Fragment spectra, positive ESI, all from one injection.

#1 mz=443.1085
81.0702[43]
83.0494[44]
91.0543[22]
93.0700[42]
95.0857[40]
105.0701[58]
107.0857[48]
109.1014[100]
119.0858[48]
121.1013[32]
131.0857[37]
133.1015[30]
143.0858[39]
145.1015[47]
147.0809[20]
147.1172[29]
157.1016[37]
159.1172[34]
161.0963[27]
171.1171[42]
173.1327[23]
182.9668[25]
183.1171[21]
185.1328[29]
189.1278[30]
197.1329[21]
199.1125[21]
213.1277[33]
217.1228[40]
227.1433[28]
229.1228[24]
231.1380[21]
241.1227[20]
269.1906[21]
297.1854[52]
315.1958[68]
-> Small ions: 173.1327 C13H17+, 171.1171 C13H15+, 159.1172 C12H15+, 157.1016 C12H13+, 147.1172 C11H15+, 145.1015 C11H13+, 143.0858 C11H11+, 133.1015 C10H13+, 131.0857 C10H11+, 121.1013 C9H13+, 119.0858 C9H11+, 109.1014 C8H13+, 107.0857 C8H11+, 105.0701 C8H9+, 95.0857 C7H11+, 93.0700 C7H9+, 91.0543 C7H7+, 83.0494 C5H7O+, 81.0702 C6H9+. Commonly read as 91.0543 (benzyl or tropylium), though other structures fit. No formula scored well. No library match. Retention time: 600 s.

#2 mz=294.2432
79.0545[19] = C6H7+
81.0702[43] = C6H9+
83.0857[15] = C6H11+
85.1015[14] = C6H13+
89.0599[96]
91.0544[16] = C7H7+
93.0700[58] = C7H9+
95.0857[48] = C7H11+
97.1013[14] = C7H13+
99.0806[60] = C6H11O+
105.0700[18] = C8H9+
107.0857[32] = C8H11+
109.1013[27] = C8H13+
119.0857[28] = C9H11+
121.1014[33] = C9H13+
125.0963[33] = C8H13O+
133.0864[17]
133.1014[46] = C10H13+
135.1170[35] = C10H15+
137.0963[14] = C9H13O+
144.1386[15] = C8H18NO+
145.1014[25] = C11H13+
147.1171[17] = C11H15+
151.0962[100]
151.1113[63] = C10H15O+
159.1171[16] = C12H15+
161.1328[51] = C12H17+
163.1121[28] = C11H15O+
179.1433[52] = C12H19O+
196.1699[40] = C12H22NO+ loss of C6H10O
241.1956[20] = C18H25+ loss of 2 H2O + NH3
259.1688[21]
259.2048[33]
276.2022[18]
277.1791[32]
277.2152[69]
-> The ion is C18H32NO2+. Estimated probability 0.91. Retention time: 603 s.

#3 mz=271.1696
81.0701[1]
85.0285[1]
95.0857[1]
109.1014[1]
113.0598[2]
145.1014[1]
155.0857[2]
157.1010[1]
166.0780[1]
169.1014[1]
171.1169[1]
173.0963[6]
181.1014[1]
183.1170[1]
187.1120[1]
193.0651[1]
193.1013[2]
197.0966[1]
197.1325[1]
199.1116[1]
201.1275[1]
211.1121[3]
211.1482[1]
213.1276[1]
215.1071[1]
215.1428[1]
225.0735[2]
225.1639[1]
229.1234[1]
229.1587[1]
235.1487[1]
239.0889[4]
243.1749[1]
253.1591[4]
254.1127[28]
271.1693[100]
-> The ion is C18H23O2+. Retention time: 604 s.

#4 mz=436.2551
95.0857[1]
107.0856[1]
109.1013[1]
111.0078[1]
115.0755[100] = C6H11O2+
129.0184[31] = C5H5O4+
139.0028[6]
157.0135[16] = C6H5O5+
183.0656[3]
185.0811[18] = C9H13O4+
213.0760[3]
217.0347[4] = C8H9O7+
257.1380[2]
259.1541[2]
273.0976[2]
281.1898[1]
341.1965[1]
359.2076[3]
401.2184[2]
-> [M+NH4]+ of C20H34O9; a weak lead is CCCCOC(=O)COC(=O)CC(O)(CC(=O)OCCCC)C(=O)OCCCC or something close to it. Class: Carboxylic acids and derivatives. Estimated probability 0.52. Retention time: 604 s.

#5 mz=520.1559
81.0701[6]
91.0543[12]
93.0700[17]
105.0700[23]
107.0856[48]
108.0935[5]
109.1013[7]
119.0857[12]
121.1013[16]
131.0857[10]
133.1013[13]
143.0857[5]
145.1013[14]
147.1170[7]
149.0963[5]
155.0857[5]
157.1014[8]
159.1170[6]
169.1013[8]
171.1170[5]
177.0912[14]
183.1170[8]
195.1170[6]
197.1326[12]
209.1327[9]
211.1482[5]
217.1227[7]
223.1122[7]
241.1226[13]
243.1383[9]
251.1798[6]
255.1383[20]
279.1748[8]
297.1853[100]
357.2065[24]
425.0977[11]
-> Small ions: 171.1170 C13H15+, 169.1013 C13H13+, 159.1170 C12H15+, 157.1014 C12H13+, 155.0857 C12H11+, 149.0963 C10H13O+, 147.1170 C11H15+, 145.1013 C11H13+, 143.0857 C11H11+, 133.1013 C10H13+, 131.0857 C10H11+, 121.1013 C9H13+, 119.0857 C9H11+, 109.1013 C8H13+, 107.0856 C8H11+, 105.0700 C8H9+, 93.0700 C7H9+, 91.0543 C7H7+, 81.0701 C6H9+. Ranked ion formulas (unconfirmed): C19H32NNaO12P+, score 0.11. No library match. Retention time: 606 s.

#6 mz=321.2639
81.0701[3]
83.0858[2]
85.1014[20] = C6H13+
87.0442[1]
89.0599[100]
93.0700[2]
95.0856[3]
105.0700[2]
107.0704[5] = C4H11O3+
107.0856[3]
109.0649[2]
109.1013[4]
119.0857[2]
121.1012[3]
123.0806[1]
123.1169[2]
131.0858[1]
133.0861[34]
135.1169[2]
145.1013[2]
147.1170[2]
149.1327[1]
151.0968[5] = C6H15O4+
159.1169[2]
177.1126[6]
191.1434[2]
195.1229[18] = C8H19O5+
215.2011[2]
219.1382[3]
243.1750[1]
285.2214[1]
289.1805[1]
289.2198[2]
303.1958[2]
303.2324[4]
321.2635[6] = C17H37O5+ (precursor)
-> [M+H]+ of C17H36O5; a weak lead is 2-[2-[2-(2-nonoxyethoxy)ethoxy]ethoxy]ethanol, CCCCCCCCCOCCOCCOCCOCCO or something close to it. Class: Organooxygen compounds. Estimated probability 0.51. Retention time: 606 s.
Ranked candidates for C17H36O5 [M+H]+: 0.20 2-[2-[2-(2-nonoxyethoxy)ethoxy]ethoxy]ethanol, CCCCCCCCCOCCOCCOCCOCCO; 0.80 other

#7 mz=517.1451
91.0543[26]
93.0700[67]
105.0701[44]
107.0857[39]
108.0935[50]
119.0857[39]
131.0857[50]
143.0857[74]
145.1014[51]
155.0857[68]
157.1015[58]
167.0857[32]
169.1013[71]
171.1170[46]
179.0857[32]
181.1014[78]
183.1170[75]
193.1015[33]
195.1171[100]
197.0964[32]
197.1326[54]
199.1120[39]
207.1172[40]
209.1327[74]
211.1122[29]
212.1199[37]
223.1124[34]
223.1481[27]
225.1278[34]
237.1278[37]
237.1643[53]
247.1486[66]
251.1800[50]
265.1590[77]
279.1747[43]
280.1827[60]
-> Small ions: 171.1170 C13H15+, 169.1013 C13H13+, 157.1015 C12H13+, 155.0857 C12H11+, 145.1014 C11H13+, 143.0857 C11H11+, 131.0857 C10H11+, 119.0857 C9H11+, 107.0857 C8H11+, 105.0701 C8H9+, 93.0700 C7H9+, 91.0543 C7H7+. Commonly read as 91.0543 (benzyl or tropylium), though other structures fit. Ranked ion formulas (unconfirmed): C20H31NaO12P+, score 0.19; C24H25N2O11+, score 0.18. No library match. Retention time: 608 s.

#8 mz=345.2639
79.0544[17] = C6H7+
81.0701[38] = C6H9+
83.0857[12] = C6H11+
85.1013[57] = C6H13+
91.0543[11] = C7H7+
93.0699[32] = C7H9+
95.0856[67] = C7H11+
97.0649[11] = C6H9O+
97.1012[17] = C7H13+
99.0805[14] = C6H11O+
105.0699[13] = C8H9+
107.0856[25] = C8H11+
109.1012[14] = C8H13+
113.0961[72] = C7H13O+
119.0856[13] = C9H11+
121.1012[72] = C9H13+
125.0962[15] = C8H13O+
131.0856[15] = C10H11+
133.1012[12] = C10H13+
135.1168[12] = C10H15+
139.1118[65] = C9H15O+
147.1169[33] = C11H15+
149.0962[30] = C10H13O+
155.1067[20] = C9H15O2+
157.1222[13] = C9H17O2+
161.1326[11] = C12H17+
165.1275[40] = C11H17O+
167.1067[18] = C10H15O2+
183.1380[27] = C11H19O2+
185.1174[25] = C10H17O3+
193.1224[18]
217.1436[29] = C11H21O4+
259.2059[15] = C18H27O+ loss of CH10O4
277.2164[100] = C18H29O2+ loss of CH8O3
295.2270[35] = C18H31O3+ loss of CH6O2
309.2426[60] = C19H33O3+ loss of 2 H2O
-> Tentatively the lipid FA 18:1;O3 methyl ester (C19H36O5, [M+H]+). Estimated probability 0.54. Retention time: 609 s.

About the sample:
Source given for the study: environmental samples
Instrument: Q Exactive
Study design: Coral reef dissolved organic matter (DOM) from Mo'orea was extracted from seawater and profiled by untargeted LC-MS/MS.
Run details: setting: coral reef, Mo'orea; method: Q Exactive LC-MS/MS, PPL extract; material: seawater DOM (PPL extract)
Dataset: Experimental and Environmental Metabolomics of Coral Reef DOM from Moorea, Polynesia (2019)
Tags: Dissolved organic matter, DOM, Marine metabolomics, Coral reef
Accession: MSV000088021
